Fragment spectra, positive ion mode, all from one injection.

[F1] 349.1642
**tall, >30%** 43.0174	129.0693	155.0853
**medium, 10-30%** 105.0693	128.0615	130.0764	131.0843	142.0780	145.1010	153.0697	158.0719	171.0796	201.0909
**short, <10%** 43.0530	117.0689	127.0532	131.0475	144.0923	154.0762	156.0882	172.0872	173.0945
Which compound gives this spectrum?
The ion is C19H25O6+. This scan alone may not settle the call. Eluted at 156 s.
Peaks:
- 43.0174 = C2H3O+
- 43.0530 = C3H7+
- 105.0693 = C8H9+
- 117.0689 = C9H9+
- 127.0532 = C10H7+
- 128.0615 = C10H8+•
- 129.0693 = C10H9+
- 130.0764 = C10H10+•
- 131.0843 = C10H11+
- 142.0780 = C11H10+•
- 145.1010 = C11H13+
- 153.0697 = C12H9+
- 155.0853 = C12H11+
- 158.0719 = C11H10O+•
- 171.0796 = C12H11O+
- 173.0945 = C12H13O+
- 201.0909 = C13H13O2+

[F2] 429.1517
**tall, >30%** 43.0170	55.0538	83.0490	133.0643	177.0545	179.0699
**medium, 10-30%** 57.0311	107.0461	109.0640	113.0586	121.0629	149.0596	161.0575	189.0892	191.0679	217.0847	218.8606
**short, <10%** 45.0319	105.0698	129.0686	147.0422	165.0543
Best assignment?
Likely formula C21H26O8 ([M+Na]+, ion C21H26NaO8+). This scan alone may not settle the call. Eluted at 172 s.
Peaks:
- 43.0170 = C2H3O+
- 55.0538 = C4H7+
- 83.0490 = C5H7O+
- 105.0698 = C8H9+
- 107.0461 = C5H8NaO+
- 109.0640 = C7H9O+
- 113.0586 = C6H9O2+
- 121.0629 = C6H10NaO+
- 129.0686 = C10H9+
- 133.0643 = C9H9O+
- 147.0422 = C7H8NaO2+
- 149.0596 = C9H9O2+
- 161.0575 = C8H10NaO2+
- 165.0543 = C9H9O3+
- 177.0545 = C10H9O3+
- 179.0699 = C10H11O3+
- 191.0679 = C9H12NaO3+
- 217.0847 = C13H13O3+

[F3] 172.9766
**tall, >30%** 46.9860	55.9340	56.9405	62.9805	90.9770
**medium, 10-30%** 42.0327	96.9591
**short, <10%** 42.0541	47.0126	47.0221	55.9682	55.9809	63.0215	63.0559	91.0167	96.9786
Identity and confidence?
Likely inorganic or metal-containing ion. Eluted at 162 s.

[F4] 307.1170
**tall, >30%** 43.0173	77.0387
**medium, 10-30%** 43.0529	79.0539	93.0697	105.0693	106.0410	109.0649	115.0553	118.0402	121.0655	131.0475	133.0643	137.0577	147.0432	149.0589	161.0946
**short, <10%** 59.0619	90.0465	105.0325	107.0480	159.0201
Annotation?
Likely formula C16H18O6 ([M+H]+, ion C16H19O6+). This scan alone may not settle the call. Eluted at 174 s.
Peaks:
- 43.0173 = C2H3O+
- 43.0529 = C3H7+
- 77.0387 = C6H5+
- 79.0539 = C6H7+
- 93.0697 = C7H9+
- 105.0325 = C7H5O+
- 105.0693 = C8H9+
- 106.0410 = C7H6O+•
- 107.0480 = C7H7O+
- 109.0649 = C7H9O+
- 118.0402 = C8H6O+•
- 121.0655 = C8H9O+
- 133.0643 = C9H9O+
- 147.0432 = C9H7O2+
- 149.0589 = C9H9O2+
- 161.0946 = C11H13O+

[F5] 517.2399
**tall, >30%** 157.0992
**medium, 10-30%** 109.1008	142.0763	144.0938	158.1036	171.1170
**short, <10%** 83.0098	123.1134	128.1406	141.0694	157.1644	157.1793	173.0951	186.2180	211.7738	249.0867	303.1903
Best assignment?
Likely formula C26H38O9 ([M+Na]+, ion C26H38NaO9+). Another ion of the same compound would help confirm this. Eluted at 164 s.
Peaks:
- 109.1008 = C8H13+
- 142.0763 = C11H10+•
- 144.0938 = C11H12+•
- 171.1170 = C13H15+

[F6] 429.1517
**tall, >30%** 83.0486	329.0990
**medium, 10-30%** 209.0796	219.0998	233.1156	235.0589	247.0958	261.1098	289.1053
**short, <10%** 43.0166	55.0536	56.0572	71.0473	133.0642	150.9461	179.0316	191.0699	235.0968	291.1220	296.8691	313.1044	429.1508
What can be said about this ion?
Likely formula C21H26O8 ([M+Na]+, ion C21H26NaO8+). Eluted at 172 s.
Peaks:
- 43.0166 = C2H3O+
- 55.0536 = C4H7+
- 83.0486 = C5H7O+
- 133.0642 = C9H9O+
- 179.0316 = C7H8NaO4+
- 191.0699 = C11H11O3+
- 209.0796 = C11H13O4+
- 235.0589 = C12H11O5+
- 235.0968 = C13H15O4+
- 247.0958 = C14H15O4+
- 291.1220 = C16H19O5+
- 429.1508 = C21H26NaO8+ precursor

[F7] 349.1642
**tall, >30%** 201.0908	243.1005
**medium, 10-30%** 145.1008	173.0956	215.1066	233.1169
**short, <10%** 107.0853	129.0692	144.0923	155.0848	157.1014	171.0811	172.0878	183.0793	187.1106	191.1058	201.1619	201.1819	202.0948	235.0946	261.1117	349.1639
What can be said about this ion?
Tentative composition C19H25O6+. Eluted at 156 s.
Peaks:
- 145.1008 = C11H13+
- 155.0848 = C12H11+
- 171.0811 = C12H11O+
- 173.0956 = C12H13O+
- 191.1058 = C12H15O2+
- 201.0908 = C13H13O2+
- 215.1066 = C14H15O2+
- 233.1169 = C14H17O3+
- 243.1005 = C15H15O3+
- 349.1639 = C19H25O6+ precursor

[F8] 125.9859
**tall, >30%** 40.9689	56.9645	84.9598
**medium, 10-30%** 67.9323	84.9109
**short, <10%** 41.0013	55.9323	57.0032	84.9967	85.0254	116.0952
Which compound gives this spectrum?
Likely inorganic or metal-containing ion. Eluted at 155 s.

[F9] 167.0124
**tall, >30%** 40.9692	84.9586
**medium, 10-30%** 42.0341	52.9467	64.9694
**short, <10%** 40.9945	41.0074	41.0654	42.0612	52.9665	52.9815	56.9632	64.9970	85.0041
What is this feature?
Likely inorganic or metal-containing ion. Eluted at 163 s.

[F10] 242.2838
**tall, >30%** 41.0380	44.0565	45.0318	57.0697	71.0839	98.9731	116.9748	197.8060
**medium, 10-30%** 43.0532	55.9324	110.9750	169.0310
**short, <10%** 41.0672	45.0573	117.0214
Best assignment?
The ion is C16H36N+. Some main peaks are unassigned, so the spectrum may be mixed. Eluted at 164 s.

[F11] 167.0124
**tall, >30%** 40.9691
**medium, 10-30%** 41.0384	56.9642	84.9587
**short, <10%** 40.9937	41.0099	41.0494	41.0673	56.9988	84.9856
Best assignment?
Likely inorganic or metal-containing ion. Eluted at 159 s.

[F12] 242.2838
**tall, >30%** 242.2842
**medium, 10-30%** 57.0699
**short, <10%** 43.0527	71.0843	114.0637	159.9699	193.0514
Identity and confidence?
The ion is C16H36N+. Likely class: Organonitrogen compounds. This scan alone may not settle the call. Eluted at 162 s.
Peaks:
- 57.0699 = C4H9+
- 71.0843 = C5H11+
- 242.2842 = C16H36N+ precursor

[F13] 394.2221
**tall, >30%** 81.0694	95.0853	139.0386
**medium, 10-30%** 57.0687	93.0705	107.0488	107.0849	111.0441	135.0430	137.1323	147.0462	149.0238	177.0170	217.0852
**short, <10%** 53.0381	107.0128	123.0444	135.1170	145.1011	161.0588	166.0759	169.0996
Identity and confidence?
Tentative composition C21H32NO6+. Another ion of the same compound would help confirm this. Eluted at 169 s.
Peaks:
- 53.0381 = C4H5+
- 57.0687 = C4H9+
- 81.0694 = C6H9+
- 93.0705 = C7H9+
- 95.0853 = C7H11+
- 107.0488 = C7H7O+
- 107.0849 = C8H11+
- 111.0441 = C6H7O2+
- 123.0444 = C7H7O2+
- 135.0430 = C8H7O2+
- 135.1170 = C10H15+
- 137.1323 = C10H17+
- 139.0386 = C7H7O3+
- 145.1011 = C11H13+
- 149.0238 = C8H5O3+
- 161.0588 = C10H9O2+
- 169.0996 = C13H13+
- 177.0170 = C9H5O4+
- 217.0852 = C13H13O3+

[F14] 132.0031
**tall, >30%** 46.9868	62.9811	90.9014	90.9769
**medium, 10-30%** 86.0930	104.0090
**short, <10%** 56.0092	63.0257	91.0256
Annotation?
Reads as salt cluster ion (C3H4NO2Na2+). This scan alone may not settle the call. Eluted at 164 s.

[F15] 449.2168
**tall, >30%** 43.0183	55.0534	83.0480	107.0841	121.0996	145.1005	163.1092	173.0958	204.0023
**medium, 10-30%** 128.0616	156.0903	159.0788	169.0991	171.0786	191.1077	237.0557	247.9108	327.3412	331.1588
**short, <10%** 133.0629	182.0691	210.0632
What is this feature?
Tentative composition C24H33O8+. Eluted at 158 s.
Peaks:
- 43.0183 = C2H3O+
- 55.0534 = C4H7+
- 83.0480 = C5H7O+
- 107.0841 = C8H11+
- 128.0616 = C10H8+•
- 145.1005 = C11H13+
- 159.0788 = C11H11O+
- 173.0958 = C12H13O+
- 237.0557 = C15H9O3+

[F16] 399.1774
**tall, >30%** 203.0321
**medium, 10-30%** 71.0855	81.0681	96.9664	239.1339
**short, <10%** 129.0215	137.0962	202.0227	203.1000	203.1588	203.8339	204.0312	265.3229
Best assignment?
Likely formula C21H28O6 ([M+Na]+, ion C21H28NaO6+). This scan alone may not settle the call. Eluted at 167 s.
Peaks:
- 71.0855 = C5H11+
- 137.0962 = C9H13O+

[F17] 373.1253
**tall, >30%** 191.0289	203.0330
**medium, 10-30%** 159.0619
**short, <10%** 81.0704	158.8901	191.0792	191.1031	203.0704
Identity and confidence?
By mass alone: 81.0704 C6H9+. No confident formula. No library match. Eluted at 170 s.

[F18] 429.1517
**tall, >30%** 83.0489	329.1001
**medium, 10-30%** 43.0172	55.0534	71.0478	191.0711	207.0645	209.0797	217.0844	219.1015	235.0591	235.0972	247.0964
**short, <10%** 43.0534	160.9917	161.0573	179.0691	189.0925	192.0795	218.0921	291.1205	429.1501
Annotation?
Likely formula C21H26O8 ([M+Na]+, ion C21H26NaO8+). Eluted at 174 s.
Peaks:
- 43.0172 = C2H3O+
- 43.0534 = C3H7+
- 55.0534 = C4H7+
- 71.0478 = C4H7O+
- 83.0489 = C5H7O+
- 161.0573 = C8H10NaO2+
- 179.0691 = C10H11O3+
- 191.0711 = C11H11O3+
- 207.0645 = C11H11O4+
- 209.0797 = C11H13O4+
- 219.1015 = C13H15O3+
- 235.0591 = C12H11O5+
- 235.0972 = C13H15O4+
- 247.0964 = C14H15O4+
- 429.1501 = C21H26NaO8+ precursor

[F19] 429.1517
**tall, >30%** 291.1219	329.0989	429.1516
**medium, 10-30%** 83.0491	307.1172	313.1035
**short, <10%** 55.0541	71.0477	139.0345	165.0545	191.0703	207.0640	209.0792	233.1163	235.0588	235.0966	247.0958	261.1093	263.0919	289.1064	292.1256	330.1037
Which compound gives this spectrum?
Likely formula C21H26O8 ([M+Na]+, ion C21H26NaO8+). Eluted at 174 s.
Peaks:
- 55.0541 = C4H7+
- 83.0491 = C5H7O+
- 165.0545 = C9H9O3+
- 191.0703 = C11H11O3+
- 233.1163 = C14H17O3+
- 235.0966 = C13H15O4+
- 247.0958 = C14H15O4+
- 261.1093 = C13H18NaO4+
- 263.0919 = C14H15O5+
- 289.1064 = C16H17O5+
- 291.1219 = C16H19O5+
- 307.1172 = C16H19O6+
- 313.1035 = C16H18NaO5+
- 429.1516 = C21H26NaO8+ precursor

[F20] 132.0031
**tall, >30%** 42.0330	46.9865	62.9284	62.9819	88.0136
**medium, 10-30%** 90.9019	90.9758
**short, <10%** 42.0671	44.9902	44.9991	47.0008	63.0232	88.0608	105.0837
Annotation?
Likely inorganic or metal-containing ion. Eluted at 161 s.

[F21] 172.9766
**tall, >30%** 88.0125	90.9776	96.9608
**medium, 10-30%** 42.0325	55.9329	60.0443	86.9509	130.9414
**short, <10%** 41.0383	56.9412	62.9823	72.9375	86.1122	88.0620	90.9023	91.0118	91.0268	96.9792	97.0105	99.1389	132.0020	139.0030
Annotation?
Likely inorganic or metal-containing ion. Eluted at 162 s.

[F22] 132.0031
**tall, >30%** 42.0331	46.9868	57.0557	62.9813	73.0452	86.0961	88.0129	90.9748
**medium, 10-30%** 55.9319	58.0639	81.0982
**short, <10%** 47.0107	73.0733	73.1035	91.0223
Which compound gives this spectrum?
Reads as salt cluster ion (C3H4NO2Na2+). This scan alone may not settle the call. Eluted at 164 s.

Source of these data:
Organism or sample type: Thapsia garganica
Preparation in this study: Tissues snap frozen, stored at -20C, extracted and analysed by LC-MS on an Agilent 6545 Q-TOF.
Title: Thapsia Chemical Defense
